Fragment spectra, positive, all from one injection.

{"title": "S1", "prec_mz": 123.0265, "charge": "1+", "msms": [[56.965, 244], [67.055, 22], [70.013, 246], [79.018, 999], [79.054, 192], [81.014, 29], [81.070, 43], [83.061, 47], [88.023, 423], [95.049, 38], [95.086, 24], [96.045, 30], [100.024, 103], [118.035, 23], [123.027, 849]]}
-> No confident match or formula. tR 4.0 min.

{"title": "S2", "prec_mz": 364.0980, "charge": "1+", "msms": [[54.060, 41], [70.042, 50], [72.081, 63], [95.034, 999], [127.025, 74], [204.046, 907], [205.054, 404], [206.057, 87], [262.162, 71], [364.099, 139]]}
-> Low-mass fragments fit 72.081 C4H10N+. Ranked ion formulas (unconfirmed): C21H15FNO4+ (score 0.41, explains 82%). tR 4.0 min.

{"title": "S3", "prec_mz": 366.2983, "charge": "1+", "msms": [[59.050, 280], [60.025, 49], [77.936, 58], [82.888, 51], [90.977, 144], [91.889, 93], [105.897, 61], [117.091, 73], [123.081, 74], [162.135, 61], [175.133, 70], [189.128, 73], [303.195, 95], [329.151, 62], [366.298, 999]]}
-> Low-mass fragments fit 123.081 C8H11O+, 117.091 C6H13O2+, 59.050 C3H7O+. tR 4.4 min.

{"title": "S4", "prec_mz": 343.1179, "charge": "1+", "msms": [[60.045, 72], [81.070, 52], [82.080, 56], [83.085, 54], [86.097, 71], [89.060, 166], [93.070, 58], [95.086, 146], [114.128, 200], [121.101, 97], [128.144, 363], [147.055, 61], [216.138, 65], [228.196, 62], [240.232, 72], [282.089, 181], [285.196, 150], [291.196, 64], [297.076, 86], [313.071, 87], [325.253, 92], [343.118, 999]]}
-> Mass differences fit C2H6O to 297.076. Low-mass fragments fit 128.144 C8H18N+, 121.101 C9H13+, 114.128 C7H16N+, 95.086 C7H11+, 93.070 C7H9+, 89.060 C4H9O2+, 86.097 C5H12N+, 83.085 C6H11+, 81.070 C6H9+, 60.045 C2H6NO+. tR 4.4 min.

{"title": "S5", "prec_mz": 258.2430, "charge": "1+", "msms": [[57.070, 315, "C4H9+"], [69.070, 306, "C5H9+ (loss of C10H23NO2)"], [71.086, 158, "C5H11+ (loss of C10H21NO2)"], [81.070, 289, "C6H9+ (loss of C9H23NO2)"], [83.086, 398, "C6H11+ (loss of C9H21NO2)"], [93.070, 197, "C7H9+ (loss of C8H23NO2)"], [95.086, 238, "C7H11+ (loss of C8H21NO2)"], [97.065, 206, "C6H9O+ (loss of C9H23NO)"], [97.101, 233, "C7H13+ (loss of C8H19NO2)"], [107.086, 198, "C8H11+ (loss of C7H21NO2)"], [109.101, 199, "C8H13+ (loss of C7H19NO2)"], [121.101, 240, "C9H13+ (loss of C6H19NO2)"], [135.117, 255, "C10H15+ (loss of C5H17NO2)"], [139.112, 168, "C9H15O+ (loss of C6H17NO)"], [149.133, 471], [153.128, 157], [166.159, 162], [167.143, 154], [205.196, 395, "C15H25+ (loss of 2 H2O + NH3)"], [212.165, 999], [213.168, 168], [223.206, 291, "C15H27O+ (loss of H2O + NH3)"]]}
-> The ion is C15H32NO2+. tR 4.4 min.

{"title": "S6", "prec_mz": 302.2324, "charge": "1+", "msms": [[57.070, 759, "C4H9+"], [59.984, 393], [69.070, 798, "C5H9+"], [81.070, 616, "C6H9+"], [83.086, 669, "C6H11+"], [88.983, 422], [90.977, 970], [91.054, 406, "C7H7+"], [91.888, 999], [95.086, 596, "C7H11+"], [97.065, 659, "C6H9O+"], [97.101, 586, "C7H13+"], [109.101, 652, "C8H13+ (loss of C8H19NO4)"], [113.097, 473, "C7H13O+ (loss of C9H19NO3)"], [121.971, 426], [123.081, 576, "C8H11O+ (loss of C8H21NO3)"], [157.984, 437], [167.107, 426], [173.132, 411, "C13H17+ (loss of C3H15NO4)"], [182.891, 403], [256.227, 446, "C15H30NO2+ (loss of CH2O2)"], [283.282, 771]]}
-> Best ion formula, uncertain: C16H32NO4+. tR 4.7 min.

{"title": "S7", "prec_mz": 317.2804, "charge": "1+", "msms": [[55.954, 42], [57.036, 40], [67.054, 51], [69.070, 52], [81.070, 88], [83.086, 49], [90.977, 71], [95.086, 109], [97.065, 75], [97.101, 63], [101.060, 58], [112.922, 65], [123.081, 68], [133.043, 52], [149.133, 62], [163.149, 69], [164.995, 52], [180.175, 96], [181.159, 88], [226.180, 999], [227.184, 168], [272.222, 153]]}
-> Mass differences fit C2H7N to 272.222. Low-mass fragments fit 101.060 C5H9O2+, 97.101 C7H13+, 97.065 C6H9O+, 95.086 C7H11+, 81.070 C6H9+, 69.070 C5H9+, 67.054 C5H7+. tR 4.8 min.

{"title": "S8", "prec_mz": 361.2950, "charge": "1+", "msms": [[67.055, 150, "C5H7+"], [71.086, 61, "C5H11+"], [81.070, 287, "C6H9+"], [85.101, 156, "C6H13+"], [90.977, 999], [93.070, 63, "C7H9+"], [95.086, 252, "C7H11+"], [99.081, 68, "C6H11O+"], [109.102, 114, "C8H13+"], [113.096, 141, "C7H13O+"], [123.117, 73, "C9H15+"], [133.102, 128, "C10H13+"], [135.117, 82, "C10H15+"], [137.133, 110, "C10H17+"], [147.117, 61, "C11H15+"], [149.133, 127, "C11H17+"], [158.964, 520], [161.133, 62, "C12H17+"], [226.952, 144], [261.221, 175, "C18H29O+ (loss of C2H12O4)"], [279.232, 283, "C18H31O2+ (loss of C2H10O3)"], [307.264, 111, "C20H35O2+ (loss of 3 H2O)"]]}
-> Likely formula C20H40O5 ([M+H]+, ion C20H41O5+). This scan alone may not settle the call. tR 4.8 min.

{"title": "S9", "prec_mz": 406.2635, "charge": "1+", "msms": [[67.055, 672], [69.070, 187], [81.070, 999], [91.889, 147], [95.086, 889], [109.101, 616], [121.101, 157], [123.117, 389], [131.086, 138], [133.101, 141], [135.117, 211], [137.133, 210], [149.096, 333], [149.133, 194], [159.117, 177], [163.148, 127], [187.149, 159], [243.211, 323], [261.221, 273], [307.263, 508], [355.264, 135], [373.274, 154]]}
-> Low-mass fragments fit 163.148 C12H19+, 159.117 C12H15+, 149.133 C11H17+, 149.096 C10H13O+, 137.133 C10H17+, 135.117 C10H15+, 133.101 C10H13+, 131.086 C10H11+, 123.117 C9H15+, 121.101 C9H13+, 109.101 C8H13+, 95.086 C7H11+, 81.070 C6H9+, 69.070 C5H9+, 67.055 C5H7+. tR 5.1 min.

{"title": "S10", "prec_mz": 284.2950, "charge": "1+", "msms": [[55.055, 53, "C4H7+"], [57.070, 31, "C4H9+"], [67.055, 55, "C5H7+"], [69.070, 26, "C5H9+"], [71.049, 23, "C4H7O+"], [71.086, 39, "C5H11+"], [80.948, 106], [81.070, 124, "C6H9+"], [83.086, 47, "C6H11+"], [90.977, 50], [91.890, 29], [95.086, 143, "C7H11+ (loss of C11H27NO)"], [97.065, 31, "C6H9O+ (loss of C12H29N)"], [97.101, 38, "C7H13+ (loss of C11H25NO)"], [109.101, 56, "C8H13+ (loss of C10H25NO)"], [113.060, 25], [167.990, 34], [193.102, 24], [219.046, 23], [243.136, 34], [266.284, 25, "C18H36N+ (loss of H2O)"], [284.295, 999, "C18H38NO+ (precursor)"]]}
-> Likely formula C18H37NO ([M+H]+, ion C18H38NO+). tR 5.3 min.

{"title": "S11", "prec_mz": 450.3787, "charge": "1+", "msms": [[55.055, 128, "C4H7+"], [57.034, 356, "C3H5O+"], [57.070, 129, "C4H9+"], [67.055, 133, "C5H7+"], [69.070, 246, "C5H9+"], [75.044, 367, "C3H7O2+"], [81.070, 478, "C6H9+"], [83.086, 456, "C6H11+"], [91.889, 135], [95.086, 634, "C7H11+"], [97.101, 478, "C7H13+"], [109.101, 416, "C8H13+"], [110.081, 154], [111.117, 308, "C8H15+"], [120.081, 999], [121.084, 484], [123.117, 204, "C9H15+"], [151.076, 375, "C9H11O2+"], [166.086, 724, "C9H12NO2+"], [167.090, 664], [191.107, 154, "C12H15O2+"], [397.311, 135]]}
-> The ion is C24H52NO6+. This scan alone may not settle the call. tR 6.0 min.

{"title": "S12", "prec_mz": 199.1698, "charge": "1+", "msms": [[55.055, 619, "C4H7+ (loss of C8H16O2)"], [57.070, 449, "C4H9+ (loss of C8H14O2)"], [67.055, 300, "C5H7+ (loss of C7H16O2)"], [69.070, 999, "C5H9+ (loss of C7H14O2)"], [74.097, 408], [81.070, 781, "C6H9+ (loss of C6H14O2)"], [83.086, 847, "C6H11+ (loss of C6H12O2)"], [93.070, 285, "C7H9+ (loss of C5H14O2)"], [95.086, 513, "C7H11+ (loss of C5H12O2)"], [97.065, 289, "C6H9O+ (loss of C6H14O)"], [97.101, 652, "C7H13+ (loss of C5H10O2)"], [98.984, 379], [107.086, 576, "C8H11+ (loss of C4H12O2)"], [109.101, 334, "C8H13+ (loss of C4H10O2)"], [111.080, 233, "C7H11O+ (loss of C5H12O)"], [121.101, 328, "C9H13+ (loss of C3H10O2)"], [125.096, 234, "C8H13O+ (loss of C4H10O)"], [127.016, 252], [128.144, 219], [163.148, 754, "C12H19+ (loss of 2 H2O)"], [172.076, 576], [181.159, 227, "C12H21O+ (loss of H2O)"]]}
-> Likely formula C12H22O2 ([M+H]+, ion C12H23O2+). tR 6.0 min.

{"title": "S13", "prec_mz": 181.1589, "charge": "1+", "msms": [[55.055, 153, "C4H7+ (loss of C8H14O)"], [69.070, 158, "C5H9+ (loss of C7H12O)"], [81.070, 208, "C6H9+ (loss of C6H12O)"], [83.049, 134, "C5H7O+ (loss of C7H14)"], [83.086, 166, "C6H11+ (loss of C6H10O)"], [93.070, 141, "C7H9+ (loss of C5H12O)"], [95.086, 238, "C7H11+ (loss of C5H10O)"], [107.086, 220, "C8H11+ (loss of C4H10O)"], [113.964, 999], [116.972, 128], [121.101, 222, "C9H13+ (loss of C3H8O)"], [123.081, 820, "C8H11O+ (loss of C4H10)"], [125.060, 122], [131.975, 259], [135.117, 163, "C10H15+ (loss of C2H6O)"], [139.123, 263], [139.988, 117], [140.069, 605], [141.959, 186], [159.969, 217], [163.148, 318, "C12H19+ (loss of H2O)"], [181.159, 308, "C12H21O+ (precursor)"]]}
-> Best ion formula, uncertain: C12H21O+. tR 6.0 min.

{"title": "S14", "prec_mz": 510.3719, "charge": "1+", "msms": [[71.086, 60, "C5H11+"], [81.070, 55, "C6H9+"], [89.060, 79], [90.977, 121], [91.888, 75], [93.070, 66, "C7H9+"], [95.086, 94, "C7H11+"], [105.070, 87, "C8H9+"], [109.101, 67, "C8H13+"], [119.086, 54, "C9H11+"], [123.117, 74, "C9H15+"], [133.086, 115], [133.102, 55, "C10H13+"], [135.117, 92, "C10H15+"], [142.027, 999, "C2H9NO4P+"], [147.117, 127, "C11H15+"], [149.097, 77, "C10H13O+"], [149.132, 53, "C11H17+"], [158.964, 76], [327.202, 53], [369.352, 107, "C27H45+ (loss of C2H8NO4P)"], [370.355, 69]]}
-> Tentatively CC(C)CCCC(C)C1CCC2C3CC=C4CC(OP(=O)(O)OCCN)CCC4(C)C3CCC12C or a related isomer (C29H52NO4P, [M+H]+). tR 6.4 min.

{"title": "S15", "prec_mz": 297.2788, "charge": "1+", "msms": [[55.055, 323, "C4H7+"], [57.070, 575, "C4H9+"], [67.055, 275, "C5H7+"], [69.070, 806, "C5H9+"], [71.086, 496, "C5H11+"], [81.070, 747, "C6H9+"], [83.086, 772, "C6H11+"], [85.101, 273, "C6H13+"], [93.070, 368, "C7H9+"], [95.086, 879, "C7H11+"], [97.065, 269, "C6H9O+"], [97.101, 669, "C7H13+"], [107.086, 412, "C8H11+ (loss of C11H26O2)"], [109.101, 582, "C8H13+ (loss of C11H24O2)"], [111.081, 297, "C7H11O+ (loss of C12H26O)"], [111.117, 411, "C8H15+ (loss of C11H22O2)"], [121.101, 680, "C9H13+ (loss of C10H24O2)"], [135.117, 874, "C10H15+ (loss of C9H22O2)"], [149.133, 634, "C11H17+ (loss of C8H20O2)"], [163.148, 342, "C12H19+ (loss of C7H18O2)"], [247.242, 999, "C18H31+ (loss of CH6O2)"], [265.253, 601, "C18H33O+ (loss of CH4O)"]]}
-> A weak lead: FA 18:1 methyl ester, C19H36O2, [M+H]+. tR 7.7 min.

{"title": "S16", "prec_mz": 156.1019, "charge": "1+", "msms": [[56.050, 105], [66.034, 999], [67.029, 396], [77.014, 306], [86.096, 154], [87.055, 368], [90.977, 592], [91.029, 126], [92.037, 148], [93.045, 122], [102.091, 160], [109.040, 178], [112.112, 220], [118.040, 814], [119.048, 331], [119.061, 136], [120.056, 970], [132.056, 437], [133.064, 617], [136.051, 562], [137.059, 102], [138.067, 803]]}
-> Likely formula C8H13NO2 ([M+H]+, ion C8H14NO2+). Some main peaks are unassigned, so the spectrum may be mixed. tR 8.1 min.
